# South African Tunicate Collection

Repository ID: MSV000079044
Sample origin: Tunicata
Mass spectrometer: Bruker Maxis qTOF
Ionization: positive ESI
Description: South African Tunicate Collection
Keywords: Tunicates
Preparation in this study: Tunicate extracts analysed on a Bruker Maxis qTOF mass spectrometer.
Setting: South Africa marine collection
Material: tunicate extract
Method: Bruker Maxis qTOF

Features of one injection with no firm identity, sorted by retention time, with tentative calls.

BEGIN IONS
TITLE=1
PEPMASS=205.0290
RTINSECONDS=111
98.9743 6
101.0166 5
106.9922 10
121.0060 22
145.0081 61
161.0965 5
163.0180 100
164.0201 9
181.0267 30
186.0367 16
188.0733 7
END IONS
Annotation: Neutral losses: C2H2O to 163.0180, C2H4O2 to 145.0081. Formula candidates: C6H9N2O4S+ (score 0.22, explains 75%). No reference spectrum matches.

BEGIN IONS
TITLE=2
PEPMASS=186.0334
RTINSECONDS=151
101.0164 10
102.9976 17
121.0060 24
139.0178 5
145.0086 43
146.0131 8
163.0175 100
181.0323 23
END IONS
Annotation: Reads as metal adduct ion.

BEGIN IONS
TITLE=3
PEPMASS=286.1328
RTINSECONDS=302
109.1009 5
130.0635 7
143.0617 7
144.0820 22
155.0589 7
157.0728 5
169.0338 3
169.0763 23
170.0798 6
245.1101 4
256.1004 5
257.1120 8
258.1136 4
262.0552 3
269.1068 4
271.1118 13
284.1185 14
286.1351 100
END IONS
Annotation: The ion is C19H16N3+. This scan alone may not settle the call.

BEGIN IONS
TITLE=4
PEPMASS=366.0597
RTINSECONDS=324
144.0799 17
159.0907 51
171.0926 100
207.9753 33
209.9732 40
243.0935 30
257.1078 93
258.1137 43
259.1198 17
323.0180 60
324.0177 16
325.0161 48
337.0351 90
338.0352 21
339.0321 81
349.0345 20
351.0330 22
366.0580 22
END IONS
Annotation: Best ion formula, uncertain: C19H17BrN3+.
Peak formulas, by exact mass: m/z 366.0580 C19H17BrN3+ precursor | m/z 349.0345 C19H14BrN2+ (loss of NH3) | m/z 337.0351 C18H14BrN2+ (loss of CH3N) | m/z 323.0180 C17H12BrN2+ (loss of C2H5N) | m/z 257.1078 C18H13N2+ (loss of CH4BrN) | m/z 243.0935 C17H11N2+ (loss of C2H6BrN) | m/z 207.9753 C9H7BrN+ (loss of C10H10N2) | m/z 171.0926 C11H11N2+ (loss of C8H6BrN) | m/z 159.0907 C10H11N2+ | m/z 144.0799 C10H10N+

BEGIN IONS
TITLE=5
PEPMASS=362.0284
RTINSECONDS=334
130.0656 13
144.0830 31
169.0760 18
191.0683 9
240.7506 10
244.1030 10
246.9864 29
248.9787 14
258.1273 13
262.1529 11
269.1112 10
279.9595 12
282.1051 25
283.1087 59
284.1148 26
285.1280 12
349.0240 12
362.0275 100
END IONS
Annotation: Likely formula C19H12BrN3 ([M+H]+, ion C19H13BrN3+).

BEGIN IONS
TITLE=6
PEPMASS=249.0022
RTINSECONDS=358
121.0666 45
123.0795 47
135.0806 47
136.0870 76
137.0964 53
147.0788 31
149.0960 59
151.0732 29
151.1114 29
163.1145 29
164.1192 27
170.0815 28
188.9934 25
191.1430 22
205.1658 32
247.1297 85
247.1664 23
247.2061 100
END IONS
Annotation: Formula: undetermined. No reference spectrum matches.

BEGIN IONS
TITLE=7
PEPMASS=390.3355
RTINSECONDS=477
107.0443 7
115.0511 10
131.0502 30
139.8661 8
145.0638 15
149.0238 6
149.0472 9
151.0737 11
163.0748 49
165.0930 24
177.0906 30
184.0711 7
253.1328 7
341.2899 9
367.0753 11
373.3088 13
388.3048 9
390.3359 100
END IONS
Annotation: The ion is C25H44NO2+.

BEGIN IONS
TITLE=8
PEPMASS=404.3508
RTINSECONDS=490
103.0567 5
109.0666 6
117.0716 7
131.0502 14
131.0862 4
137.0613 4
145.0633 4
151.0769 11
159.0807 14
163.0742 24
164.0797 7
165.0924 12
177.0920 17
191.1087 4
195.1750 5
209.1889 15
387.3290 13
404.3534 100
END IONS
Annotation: The ion is C26H46NO2+.
Peak formulas, by exact mass: m/z 404.3534 C26H46NO2+ precursor | m/z 387.3290 C26H43O2+ (loss of NH3) | m/z 209.1889 C14H25O+ (loss of C12H21NO) | m/z 195.1750 C13H23O+ | m/z 177.0920 C11H13O2+ | m/z 165.0924 C10H13O2+ | m/z 159.0807 C11H11O+ | m/z 151.0769 C9H11O2+ | m/z 137.0613 C8H9O2+ | m/z 131.0862 C10H11+ | m/z 131.0502 C9H7O+

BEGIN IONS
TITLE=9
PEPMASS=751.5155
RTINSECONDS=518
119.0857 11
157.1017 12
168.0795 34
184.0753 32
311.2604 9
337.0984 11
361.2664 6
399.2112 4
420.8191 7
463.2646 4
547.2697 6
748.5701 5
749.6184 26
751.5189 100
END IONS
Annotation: Low-mass fragments fit 157.1017 C12H13+, 119.0857 C9H11+. Formula: undetermined. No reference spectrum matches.

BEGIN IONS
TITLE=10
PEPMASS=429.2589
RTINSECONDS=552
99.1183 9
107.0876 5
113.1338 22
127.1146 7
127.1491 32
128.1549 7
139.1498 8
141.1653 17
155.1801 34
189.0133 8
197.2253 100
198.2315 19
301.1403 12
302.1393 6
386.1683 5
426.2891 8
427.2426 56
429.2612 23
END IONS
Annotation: Low-mass fragments fit 155.1801 C11H23+, 141.1653 C10H21+, 127.1491 C9H19+, 113.1338 C8H17+, 99.1183 C7H15+. Formula candidates: C21H37N2O7+ (score 0.12, explains 69%). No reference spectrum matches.

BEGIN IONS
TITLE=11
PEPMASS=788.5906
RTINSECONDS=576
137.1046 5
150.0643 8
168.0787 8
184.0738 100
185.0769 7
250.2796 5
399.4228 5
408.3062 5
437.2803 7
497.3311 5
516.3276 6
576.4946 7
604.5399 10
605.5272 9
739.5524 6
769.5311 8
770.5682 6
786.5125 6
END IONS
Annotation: Best ion formula, uncertain: C47H83NO6P+.
Peak formulas, by exact mass: m/z 604.5399 C35H75NO4P+ (loss of C12H8O2) | m/z 516.3276 C30H47NO4P+ | m/z 437.2803 C25H42O4P+ | m/z 399.4228 C26H55O2+ | m/z 184.0738 C5H15NO4P+ | m/z 168.0787 C5H15NO3P+

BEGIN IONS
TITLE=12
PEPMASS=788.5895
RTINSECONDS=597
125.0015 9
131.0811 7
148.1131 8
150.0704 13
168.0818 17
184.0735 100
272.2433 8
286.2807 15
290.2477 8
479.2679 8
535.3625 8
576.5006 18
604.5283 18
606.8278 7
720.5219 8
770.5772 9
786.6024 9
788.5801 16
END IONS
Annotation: Low-mass fragments fit 148.1131 C10H14N+, 131.0811 C5H11N2O2+. Formula: undetermined. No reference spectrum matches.

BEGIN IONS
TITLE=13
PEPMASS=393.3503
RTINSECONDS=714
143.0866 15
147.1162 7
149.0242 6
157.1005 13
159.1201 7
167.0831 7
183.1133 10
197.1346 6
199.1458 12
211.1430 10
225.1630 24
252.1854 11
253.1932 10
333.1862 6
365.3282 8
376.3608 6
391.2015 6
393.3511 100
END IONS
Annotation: Low-mass fragments fit 143.0866 C11H11+. Formula candidates: C24H45N2O2+ (score 0.13, explains 62%). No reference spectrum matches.

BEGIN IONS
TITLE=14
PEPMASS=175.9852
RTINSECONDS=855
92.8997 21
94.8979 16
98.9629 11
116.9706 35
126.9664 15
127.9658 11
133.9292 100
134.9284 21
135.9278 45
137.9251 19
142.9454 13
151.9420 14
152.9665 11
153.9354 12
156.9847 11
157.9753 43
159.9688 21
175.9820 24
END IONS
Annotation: Neutral losses: H2O to 157.9753. Formula: undetermined. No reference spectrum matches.
